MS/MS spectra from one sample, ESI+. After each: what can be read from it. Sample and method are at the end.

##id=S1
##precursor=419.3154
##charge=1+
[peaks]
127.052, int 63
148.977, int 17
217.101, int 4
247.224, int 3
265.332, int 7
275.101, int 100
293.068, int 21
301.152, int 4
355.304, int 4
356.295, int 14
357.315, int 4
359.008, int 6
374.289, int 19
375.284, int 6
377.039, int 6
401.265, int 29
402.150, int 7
Ion formula probably C26H43O4+. A better scan would help confirm this. Much of the strong signal is not assigned to this ion. Retention time: 7.3 min.

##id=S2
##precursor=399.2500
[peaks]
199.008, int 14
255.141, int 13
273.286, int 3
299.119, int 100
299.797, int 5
Ion formula C18H40O7P+; adduct and structure open. A better scan would help confirm this. Much of the strong signal is not assigned to this ion. Retention time: 7.7 min.

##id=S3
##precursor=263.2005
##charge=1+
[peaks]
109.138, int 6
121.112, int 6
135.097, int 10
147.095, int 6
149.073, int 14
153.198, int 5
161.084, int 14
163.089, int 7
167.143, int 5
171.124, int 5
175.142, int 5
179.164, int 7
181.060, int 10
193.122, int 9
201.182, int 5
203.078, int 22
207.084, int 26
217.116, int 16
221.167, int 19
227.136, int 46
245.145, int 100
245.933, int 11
Ion formula C17H27O2+; adduct and structure open. A better scan would help confirm this. Much of the strong signal is not assigned to this ion. Retention time: 7.8 min.

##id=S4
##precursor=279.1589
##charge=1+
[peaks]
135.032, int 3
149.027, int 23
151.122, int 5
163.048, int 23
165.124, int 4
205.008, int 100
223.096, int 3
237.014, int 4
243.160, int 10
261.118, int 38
Ion formula C16H23O4+; adduct and structure open. A better scan would help confirm this. Much of the strong signal is not assigned to this ion. Retention time: 7.9 min.

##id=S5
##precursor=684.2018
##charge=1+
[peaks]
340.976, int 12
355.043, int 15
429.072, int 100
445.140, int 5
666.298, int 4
Likely siloxane background ion. A better scan would help confirm this. Retention time: 8.3 min.

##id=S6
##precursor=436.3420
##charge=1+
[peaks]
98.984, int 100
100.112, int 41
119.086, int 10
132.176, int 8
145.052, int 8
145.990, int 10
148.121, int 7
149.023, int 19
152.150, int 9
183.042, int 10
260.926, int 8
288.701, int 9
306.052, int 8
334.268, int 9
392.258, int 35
By mass alone: 119.086 C9H11+, 100.112 C6H14N+. Retention time: 8.3 min.

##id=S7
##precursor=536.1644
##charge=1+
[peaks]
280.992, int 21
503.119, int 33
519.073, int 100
Likely siloxane background ion. A better scan would help confirm this. Retention time: 8.8 min.

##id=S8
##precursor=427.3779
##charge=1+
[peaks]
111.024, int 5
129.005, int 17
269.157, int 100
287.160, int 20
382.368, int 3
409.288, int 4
Ion formula C26H51O4+; adduct and structure open. A better scan would help confirm this. Much of the strong signal is not assigned to this ion. Retention time: 8.9 min.

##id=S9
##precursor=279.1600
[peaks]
95.086, int 100 [C7H11+]
109.101, int 69 [C8H13+]
121.101, int 17 [C9H13+]
123.117, int 73 [C9H15+]
135.117, int 16 [C10H15+]
137.132, int 59 [C10H17+]
149.023, int 67 [C8H5O3+]
149.132, int 16 [C11H17+]
151.148, int 26 [C11H19+]
159.117, int 17 [C12H15+]
163.111, int 15 [C11H15O+]
163.148, int 10 [C12H19+]
173.132, int 26 [C13H17+]
177.127, int 16 [C12H17O+]
181.122, int 17 [C11H17O2+]
187.148, int 13 [C14H19+]
191.143, int 17 [C13H19O+]
195.138, int 28 [C12H19O2+]
209.153, int 29 [C13H21O2+]
223.169, int 18 [C14H23O2+]
243.211, int 16
261.221, int 33
Likely formula C16H22O4 ([M+H]+, ion C16H23O4+). Class: Benzene and substituted derivatives. Retention time: 9.0 min.
Candidates for C16H22O4 [M+H]+, with the chance of each: Dibutyl phthalate, CCCCOC(=O)c1ccccc1C(=O)OCCCC, p=0.30; Diisobutyl phthalate, CC(C)COC(=O)c1ccccc1C(=O)OCC(C)C, p=0.10; MEHP, CCCCC(CC)COC(=O)c1ccccc1C(=O)O, p=0.04; none of these, p=0.56

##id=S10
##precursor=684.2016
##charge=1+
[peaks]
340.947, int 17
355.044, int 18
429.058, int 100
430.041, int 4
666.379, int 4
Likely siloxane background ion. A better scan would help confirm this. Retention time: 9.3 min.

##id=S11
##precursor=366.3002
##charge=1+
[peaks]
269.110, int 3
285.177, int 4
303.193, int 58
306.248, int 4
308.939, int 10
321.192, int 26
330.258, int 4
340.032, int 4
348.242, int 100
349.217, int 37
Ion formula probably C22H40NO3+. Much of the strong signal is not assigned to this ion. Retention time: 9.4 min.

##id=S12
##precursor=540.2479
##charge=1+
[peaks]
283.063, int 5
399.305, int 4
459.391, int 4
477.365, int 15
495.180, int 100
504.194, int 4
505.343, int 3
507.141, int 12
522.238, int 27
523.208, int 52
Precursor loses H2O to 522.238. Ranked ion formulas (unconfirmed): C32H34N3O5+ (score 0.29, explains 44%). Retention time: 9.5 min.

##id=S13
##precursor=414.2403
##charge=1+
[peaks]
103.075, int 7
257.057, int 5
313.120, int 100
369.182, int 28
Precursor loses C2H7N to 369.182. Ranked ion formulas (unconfirmed): C21H37NO5P+ (score 0.21, explains 78%). Retention time: 9.6 min.

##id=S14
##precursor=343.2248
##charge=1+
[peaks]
196.881, int 4
198.026, int 4
240.235, int 9
325.214, int 45 [C20H30NaO2+]
326.984, int 12
343.225, int 100 [precursor]
Ion formula probably C20H32NaO3+. Retention time: 9.6 min.

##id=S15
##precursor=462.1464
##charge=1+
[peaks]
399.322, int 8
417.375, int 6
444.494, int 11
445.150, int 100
Likely siloxane background ion. A better scan would help confirm this. Retention time: 9.9 min.

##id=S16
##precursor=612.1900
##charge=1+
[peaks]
221.036, int 4
223.105, int 3
281.034, int 5
282.026, int 4
355.039, int 52 [C10H13NO13+•]
356.089, int 41 [C19H16O7+•]
357.045, int 88 [C14H13O11+]
371.155, int 4
549.403, int 11
556.289, int 5
567.222, int 8
579.220, int 11
594.380, int 19
595.186, int 100
603.925, int 3
Ion formula probably C27H34NO15+. A better scan would help confirm this. Retention time: 9.9 min.

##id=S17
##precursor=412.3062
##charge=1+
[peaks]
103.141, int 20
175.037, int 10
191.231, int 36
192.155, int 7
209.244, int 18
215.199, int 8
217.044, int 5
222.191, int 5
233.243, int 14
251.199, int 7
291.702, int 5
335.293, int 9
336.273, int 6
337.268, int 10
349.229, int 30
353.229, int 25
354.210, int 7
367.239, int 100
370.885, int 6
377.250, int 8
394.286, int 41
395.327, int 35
Ion formula probably C23H42NO5+. A better scan would help confirm this. Much of the strong signal is not assigned to this ion. Retention time: 9.9 min.

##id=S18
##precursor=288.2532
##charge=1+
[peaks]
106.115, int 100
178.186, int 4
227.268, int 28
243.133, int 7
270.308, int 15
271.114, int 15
Ion formula probably C16H34NO3+. Much of the strong signal is not assigned to this ion. Retention time: 9.9 min.

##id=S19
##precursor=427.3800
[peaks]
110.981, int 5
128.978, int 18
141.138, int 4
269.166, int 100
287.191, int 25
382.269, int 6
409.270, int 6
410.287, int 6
Ion formula C26H51O4+; adduct and structure open. A better scan would help confirm this. Much of the strong signal is not assigned to this ion. Retention time: 10.0 min.

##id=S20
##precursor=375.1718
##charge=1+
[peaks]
263.047, int 100 [C13H12O4P+]
319.109, int 82 [C17H20O4P+]
375.172, int 18 [precursor]
Ion formula probably C21H28O4P+. Retention time: 10.2 min.

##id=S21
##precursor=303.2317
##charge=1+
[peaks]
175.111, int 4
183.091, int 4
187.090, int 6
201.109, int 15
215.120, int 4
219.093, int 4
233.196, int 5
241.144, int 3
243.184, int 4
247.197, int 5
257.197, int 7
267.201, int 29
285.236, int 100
Ion formula C20H31O2+; adduct and structure open. A better scan would help confirm this. Much of the strong signal is not assigned to this ion. Retention time: 10.3 min.

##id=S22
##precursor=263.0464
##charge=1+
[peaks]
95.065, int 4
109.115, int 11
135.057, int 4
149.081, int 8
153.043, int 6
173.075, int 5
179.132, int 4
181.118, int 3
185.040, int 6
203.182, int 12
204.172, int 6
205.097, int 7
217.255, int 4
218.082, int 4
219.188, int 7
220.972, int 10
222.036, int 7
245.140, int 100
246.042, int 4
Ion formula probably C13H12O4P+. A better scan would help confirm this. Much of the strong signal is not assigned to this ion. Retention time: 10.4 min.

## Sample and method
Organism or sample type: Mus musculus
MS platform: LTQ Orbitrap Velos
Run details: material: lung; time: 2 days; method: lipidomics LC-MS/MS positive mode, LTQ Orbitrap Velos
Study: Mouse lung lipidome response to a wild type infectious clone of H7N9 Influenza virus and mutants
